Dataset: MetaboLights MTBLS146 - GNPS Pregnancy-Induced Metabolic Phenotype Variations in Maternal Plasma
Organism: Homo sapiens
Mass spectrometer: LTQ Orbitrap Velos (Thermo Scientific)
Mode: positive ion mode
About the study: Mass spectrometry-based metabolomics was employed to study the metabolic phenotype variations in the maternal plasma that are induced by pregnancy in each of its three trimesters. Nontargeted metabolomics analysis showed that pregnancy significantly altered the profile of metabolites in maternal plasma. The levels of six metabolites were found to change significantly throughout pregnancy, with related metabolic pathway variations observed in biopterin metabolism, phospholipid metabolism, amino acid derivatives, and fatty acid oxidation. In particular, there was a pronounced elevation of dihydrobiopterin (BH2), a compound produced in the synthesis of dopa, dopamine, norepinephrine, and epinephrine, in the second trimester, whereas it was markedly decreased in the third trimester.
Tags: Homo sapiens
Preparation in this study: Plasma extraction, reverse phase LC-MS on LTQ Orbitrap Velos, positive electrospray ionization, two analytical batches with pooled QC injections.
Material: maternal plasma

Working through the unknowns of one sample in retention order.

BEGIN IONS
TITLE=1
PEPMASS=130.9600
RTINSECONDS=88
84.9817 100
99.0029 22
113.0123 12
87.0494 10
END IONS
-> Reads as inorganic or metal-containing ion. A better scan would help confirm this. (p = 0.78)

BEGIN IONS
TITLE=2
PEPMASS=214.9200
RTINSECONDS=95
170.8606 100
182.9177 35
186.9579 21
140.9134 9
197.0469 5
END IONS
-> Reads as inorganic or metal-containing ion. (p = 0.65)

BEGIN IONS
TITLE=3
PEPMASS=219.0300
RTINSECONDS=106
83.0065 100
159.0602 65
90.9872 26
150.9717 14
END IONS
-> Reads as inorganic or metal-containing ion. A better scan would help confirm this. (p = 0.78)

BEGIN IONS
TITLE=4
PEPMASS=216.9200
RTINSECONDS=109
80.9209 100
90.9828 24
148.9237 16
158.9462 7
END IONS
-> Reads as inorganic or metal-containing ion. (p = 0.80)

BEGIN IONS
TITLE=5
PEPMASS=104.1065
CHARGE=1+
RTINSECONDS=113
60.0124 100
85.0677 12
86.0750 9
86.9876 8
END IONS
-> Ion formula C5H14NO+; adduct and structure open. A better scan would help confirm this. Much of the strong signal is not assigned to this ion.

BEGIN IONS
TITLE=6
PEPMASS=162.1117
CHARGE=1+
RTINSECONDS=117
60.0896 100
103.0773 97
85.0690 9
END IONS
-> Ion formula probably C7H16NO3+. A better scan would help confirm this. Much of the strong signal is not assigned to this ion.

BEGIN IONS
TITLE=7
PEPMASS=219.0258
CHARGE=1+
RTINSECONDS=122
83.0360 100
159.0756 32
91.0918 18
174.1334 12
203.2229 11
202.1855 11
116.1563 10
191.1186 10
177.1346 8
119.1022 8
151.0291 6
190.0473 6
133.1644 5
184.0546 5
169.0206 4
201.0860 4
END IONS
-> Reads as inorganic or metal-containing ion. A better scan would help confirm this. (p = 0.76)

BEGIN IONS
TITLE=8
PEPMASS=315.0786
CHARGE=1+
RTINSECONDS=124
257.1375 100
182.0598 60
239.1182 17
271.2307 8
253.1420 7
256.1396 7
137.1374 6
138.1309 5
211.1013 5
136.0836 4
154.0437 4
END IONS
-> Ion formula probably C10H16N2NaO8+. A better scan would help confirm this. Much of the strong signal is not assigned to this ion.

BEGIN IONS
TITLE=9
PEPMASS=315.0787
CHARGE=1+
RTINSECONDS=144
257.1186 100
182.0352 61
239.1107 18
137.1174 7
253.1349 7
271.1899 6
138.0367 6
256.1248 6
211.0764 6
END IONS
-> Ion formula probably C10H16N2NaO8+. A better scan would help confirm this. Much of the strong signal is not assigned to this ion.

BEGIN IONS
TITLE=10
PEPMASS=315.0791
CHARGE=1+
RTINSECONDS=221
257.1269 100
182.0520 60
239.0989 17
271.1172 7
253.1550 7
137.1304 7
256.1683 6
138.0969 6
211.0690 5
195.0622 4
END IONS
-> Ion formula probably C10H16N2NaO8+. A better scan would help confirm this. Much of the strong signal is not assigned to this ion.

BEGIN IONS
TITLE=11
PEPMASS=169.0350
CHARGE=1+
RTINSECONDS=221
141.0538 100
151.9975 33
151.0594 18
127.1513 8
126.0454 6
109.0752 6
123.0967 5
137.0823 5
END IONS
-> Ion formula probably C5H5N4O3+. A better scan would help confirm this. Much of the strong signal is not assigned to this ion.

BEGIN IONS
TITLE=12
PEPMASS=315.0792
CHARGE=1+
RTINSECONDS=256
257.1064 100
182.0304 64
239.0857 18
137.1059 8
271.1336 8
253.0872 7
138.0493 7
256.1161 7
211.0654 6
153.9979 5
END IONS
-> Ion formula C10H16N2NaO8+; adduct and structure open. A better scan would help confirm this. Much of the strong signal is not assigned to this ion.

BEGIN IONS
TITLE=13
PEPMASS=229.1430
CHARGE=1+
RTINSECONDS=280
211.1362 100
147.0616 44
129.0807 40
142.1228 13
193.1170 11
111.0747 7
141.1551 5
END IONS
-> Ion formula probably C12H21O4+. A better scan would help confirm this. Much of the strong signal is not assigned to this ion.

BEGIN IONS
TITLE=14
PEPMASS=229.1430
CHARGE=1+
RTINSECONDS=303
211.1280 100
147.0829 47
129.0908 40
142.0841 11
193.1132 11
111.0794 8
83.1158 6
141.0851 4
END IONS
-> Ion formula probably C12H21O4+. A better scan would help confirm this. Much of the strong signal is not assigned to this ion.

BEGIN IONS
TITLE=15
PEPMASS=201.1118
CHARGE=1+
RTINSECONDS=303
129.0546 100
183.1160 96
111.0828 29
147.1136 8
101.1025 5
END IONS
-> Ion formula probably C10H17O4+. A better scan would help confirm this. Much of the strong signal is not assigned to this ion.

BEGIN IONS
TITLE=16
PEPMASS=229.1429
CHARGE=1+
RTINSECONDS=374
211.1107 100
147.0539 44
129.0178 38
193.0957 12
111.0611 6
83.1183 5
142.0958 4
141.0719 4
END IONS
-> Ion formula C12H21O4+; adduct and structure open. A better scan would help confirm this. Much of the strong signal is not assigned to this ion.
